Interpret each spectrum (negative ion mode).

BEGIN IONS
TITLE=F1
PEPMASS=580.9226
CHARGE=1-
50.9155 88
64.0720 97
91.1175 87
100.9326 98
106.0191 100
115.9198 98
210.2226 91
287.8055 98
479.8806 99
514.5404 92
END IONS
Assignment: Reads as inorganic or metal-containing ion. Estimated probability 0.65. The spectrum may be mixed. Retention time: 3.0 min. Energy setting: 30.

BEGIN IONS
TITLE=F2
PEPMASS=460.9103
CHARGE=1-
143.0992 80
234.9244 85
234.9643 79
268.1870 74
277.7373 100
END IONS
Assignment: Reads as inorganic or metal-containing ion. Estimated probability 0.65. Retention time: 3.0 min. Energy setting: 30.

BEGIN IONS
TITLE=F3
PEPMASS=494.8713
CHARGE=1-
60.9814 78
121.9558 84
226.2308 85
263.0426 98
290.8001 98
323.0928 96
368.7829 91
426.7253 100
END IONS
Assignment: Reads as inorganic or metal-containing ion. Estimated probability 0.65. Retention time: 3.1 min. Energy setting: 30.

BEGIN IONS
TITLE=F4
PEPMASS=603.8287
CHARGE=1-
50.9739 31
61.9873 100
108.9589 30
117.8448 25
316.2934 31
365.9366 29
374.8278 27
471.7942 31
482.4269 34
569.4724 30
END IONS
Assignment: Reads as inorganic or metal-containing ion. Estimated probability 0.65. Retention time: 3.1 min. Energy setting: 30.

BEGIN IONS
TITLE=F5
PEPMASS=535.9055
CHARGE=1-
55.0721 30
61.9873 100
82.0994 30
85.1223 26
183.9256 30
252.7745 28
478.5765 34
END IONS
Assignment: Reads as inorganic or metal-containing ion. Estimated probability 0.65. Retention time: 3.1 min. Energy setting: 30.

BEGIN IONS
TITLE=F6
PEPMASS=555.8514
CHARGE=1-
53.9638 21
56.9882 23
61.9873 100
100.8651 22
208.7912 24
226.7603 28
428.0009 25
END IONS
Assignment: Reads as inorganic or metal-containing ion. Estimated probability 0.65. Retention time: 3.1 min. Energy setting: 30.

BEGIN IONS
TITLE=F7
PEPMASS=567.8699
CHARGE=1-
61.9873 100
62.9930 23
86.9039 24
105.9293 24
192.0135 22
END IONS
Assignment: Reads as inorganic or metal-containing ion. Estimated probability 0.65. Retention time: 3.1 min. Energy setting: 30.

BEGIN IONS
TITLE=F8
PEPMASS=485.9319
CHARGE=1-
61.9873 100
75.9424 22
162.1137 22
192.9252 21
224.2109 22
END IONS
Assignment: Reads as inorganic or metal-containing ion. Estimated probability 0.65. Retention time: 3.1 min. Energy setting: 30.

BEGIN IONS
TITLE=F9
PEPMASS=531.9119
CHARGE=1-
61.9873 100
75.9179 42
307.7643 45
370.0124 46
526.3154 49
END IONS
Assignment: Reads as inorganic or metal-containing ion. Estimated probability 0.65. Retention time: 3.1 min. Energy setting: 30.

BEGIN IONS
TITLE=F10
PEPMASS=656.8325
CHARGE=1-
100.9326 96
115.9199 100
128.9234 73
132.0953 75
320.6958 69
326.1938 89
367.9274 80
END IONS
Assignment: Reads as inorganic or metal-containing ion. Estimated probability 0.65. Retention time: 3.1 min. Energy setting: 30.

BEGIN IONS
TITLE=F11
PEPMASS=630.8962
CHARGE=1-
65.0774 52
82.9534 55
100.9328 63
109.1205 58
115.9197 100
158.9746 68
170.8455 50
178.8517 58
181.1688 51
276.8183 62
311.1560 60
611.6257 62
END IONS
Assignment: Reads as inorganic or metal-containing ion. Estimated probability 0.65. Retention time: 3.1 min. Energy setting: 30.

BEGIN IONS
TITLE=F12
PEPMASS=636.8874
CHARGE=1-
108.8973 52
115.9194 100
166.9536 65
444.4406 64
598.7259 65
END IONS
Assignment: Reads as inorganic or metal-containing ion. Estimated probability 0.65. Retention time: 3.1 min. Energy setting: 30.

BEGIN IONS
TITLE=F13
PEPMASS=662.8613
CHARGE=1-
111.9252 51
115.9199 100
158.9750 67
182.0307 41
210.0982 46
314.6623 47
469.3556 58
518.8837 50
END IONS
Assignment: Reads as inorganic or metal-containing ion. Estimated probability 0.65. Retention time: 3.2 min. Energy setting: 30.

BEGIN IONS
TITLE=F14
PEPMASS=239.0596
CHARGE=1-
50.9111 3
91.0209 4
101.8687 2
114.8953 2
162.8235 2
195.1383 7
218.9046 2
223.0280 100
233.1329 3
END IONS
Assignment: Tentative formulas, best first: C8H15O6S- (42% of fragment height); C11H12ClN2O2- (42% of fragment height). Top candidate: [M-H]- of C8H16O6S. Retention time: 3.2 min. Energy setting: 30.

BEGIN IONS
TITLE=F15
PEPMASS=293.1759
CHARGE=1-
56.0074 18
61.0655 17 C3H9O-
219.2487 19
220.1463 25 C14H20O2-•
221.1547 89 C14H21O2- (C3H4O2 lost)
236.1053 100 C13H16O4-•
274.8818 36
293.1797 42
END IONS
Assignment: Tentatively CC(C)(C)C1=CC(O)(CCC(=O)O)C=C(C(C)(C)C)C1=O or a related isomer (C17H26O4, [M-H]-). Estimated probability 0.50. Retention time: 3.2 min. Energy setting: 30.
Possible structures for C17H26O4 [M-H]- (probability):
- CC(C)(C)C1=CC(O)(CCC(=O)O)C=C(C(C)(C)C)C1=O 0.33
- 2-(3,5-ditert-butyl-4-hydroxyphenoxy)propanoic acid, CC(Oc1cc(C(C)(C)C)c(O)c(C(C)(C)C)c1)C(=O)O 0.10
- none of these 0.57

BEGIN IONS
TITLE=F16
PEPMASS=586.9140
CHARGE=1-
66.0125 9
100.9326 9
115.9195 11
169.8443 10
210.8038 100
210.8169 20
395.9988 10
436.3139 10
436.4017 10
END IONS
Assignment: Reads as inorganic or metal-containing ion. Estimated probability 0.65. Retention time: 3.2 min. Energy setting: 30.

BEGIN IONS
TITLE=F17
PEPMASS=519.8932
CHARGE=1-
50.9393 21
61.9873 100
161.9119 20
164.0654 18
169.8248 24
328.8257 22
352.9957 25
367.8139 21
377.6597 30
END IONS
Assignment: Reads as inorganic or metal-containing ion. Estimated probability 0.65. Retention time: 3.2 min. Energy setting: 30.

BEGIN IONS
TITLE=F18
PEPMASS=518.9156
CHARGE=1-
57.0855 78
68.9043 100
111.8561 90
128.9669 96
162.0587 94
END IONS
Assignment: Reads as inorganic or metal-containing ion. Estimated probability 0.65. Retention time: 3.2 min. Energy setting: 30.

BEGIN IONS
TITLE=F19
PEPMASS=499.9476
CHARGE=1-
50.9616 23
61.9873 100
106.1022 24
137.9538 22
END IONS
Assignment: Reads as inorganic or metal-containing ion. Estimated probability 0.65. Retention time: 3.2 min. Energy setting: 30.

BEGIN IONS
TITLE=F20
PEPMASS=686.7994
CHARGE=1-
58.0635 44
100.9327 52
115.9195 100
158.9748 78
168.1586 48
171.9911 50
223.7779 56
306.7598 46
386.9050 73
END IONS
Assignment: Reads as inorganic or metal-containing ion. Estimated probability 0.65. Retention time: 3.2 min. Energy setting: 30.

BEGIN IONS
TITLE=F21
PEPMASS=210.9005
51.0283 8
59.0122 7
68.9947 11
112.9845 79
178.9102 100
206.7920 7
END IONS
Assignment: Reads as inorganic or metal-containing ion. Estimated probability 0.80. The spectrum may be mixed. Retention time: 3.2 min. Energy setting: 30.

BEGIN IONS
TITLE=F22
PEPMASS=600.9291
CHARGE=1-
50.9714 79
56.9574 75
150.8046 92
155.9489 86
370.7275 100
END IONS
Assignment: Reads as inorganic or metal-containing ion. Estimated probability 0.65. Retention time: 3.3 min. Energy setting: 30.

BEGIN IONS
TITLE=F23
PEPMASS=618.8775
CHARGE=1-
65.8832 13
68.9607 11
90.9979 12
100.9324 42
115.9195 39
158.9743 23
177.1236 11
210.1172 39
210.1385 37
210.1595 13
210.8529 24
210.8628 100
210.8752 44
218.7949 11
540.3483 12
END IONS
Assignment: Reads as inorganic or metal-containing ion. Estimated probability 0.65. Retention time: 3.3 min. Energy setting: 30.

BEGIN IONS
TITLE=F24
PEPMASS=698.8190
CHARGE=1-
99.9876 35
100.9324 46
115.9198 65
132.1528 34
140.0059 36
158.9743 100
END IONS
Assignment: Reads as inorganic or metal-containing ion. Estimated probability 0.65. Retention time: 3.3 min. Energy setting: 30.

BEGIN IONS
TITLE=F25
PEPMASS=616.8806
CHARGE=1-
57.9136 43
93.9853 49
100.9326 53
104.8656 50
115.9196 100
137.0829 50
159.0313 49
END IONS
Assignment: Reads as inorganic or metal-containing ion. Estimated probability 0.65. Retention time: 3.3 min. Energy setting: 30.

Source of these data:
MS platform: Thermo Q Exactive HF-X Orbitrap
Run type: pooled QC
Method: reversed phase C30, polarity switching
Run details: sec fraction: QC Pool; sample source: Plasma VLDL Fraction; chromatography: Reversed phase; Thermo Accucore C30 (150 x 2.1 mm, 2.6 µm); material: Blood (plasma)
Title: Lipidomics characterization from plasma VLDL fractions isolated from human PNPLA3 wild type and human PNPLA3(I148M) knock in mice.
